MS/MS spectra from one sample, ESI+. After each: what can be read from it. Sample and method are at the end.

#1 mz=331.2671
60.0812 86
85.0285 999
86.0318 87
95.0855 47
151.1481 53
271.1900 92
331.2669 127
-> Composition C18H36NO4+; not identified further. Class: Fatty Acyls. The selected precursor is its M+1 isotope peak. (p = 0.95). RT = 4.7 min

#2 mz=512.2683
76.0395 225 C2H6NO2+
85.0285 70 C4H5O2+
95.0855 66 C7H11+
107.0855 83 C8H11+
109.1011 82 C8H13+
121.1011 292 C9H13+
133.1011 75 C10H13+
135.1167 78 C10H15+
147.1168 68 C11H15+
255.2105 322 C19H27+
273.2209 296 C19H29O+
301.2153 226 C20H29O2+
319.2264 999 C20H31O3+
320.2295 76
-> Best ion formula, uncertain: C26H42NO7S+. A better scan would help confirm this. (p = 0.68). RT = 4.7 min.
Candidates, with the chance of each: CC(CCC(=O)NCC(=O)O)C1CCC2C3CC=C4CC(OS(=O)(=O)O)CCC4(C)C3CCC12C as [M+H]+ 0.17; CC(CCC(=O)NCC(=O)O)C1CCC2C3C(O)CC4CC(OS(=O)(=O)O)CCC4(C)C3CCC12C as [M+H-H2O]+ 0.03; not listed 0.80

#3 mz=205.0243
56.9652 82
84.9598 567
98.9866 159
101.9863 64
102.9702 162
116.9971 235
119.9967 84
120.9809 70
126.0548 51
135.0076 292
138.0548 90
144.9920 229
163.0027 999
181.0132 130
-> Probably not a sample metabolite as such: calcium adduct ion, CaC3H9N4O4+. (p = 0.82). RT = 4.7 min

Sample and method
Species: Homo sapiens
Acquired on: Q Exactive
Method: C18 RP-UHPLC, positive mode, Q Exactive
Material: urine
Dataset: IIN - Seed Urine Data
Tags: Urine, Diabetes, Human
MassIVE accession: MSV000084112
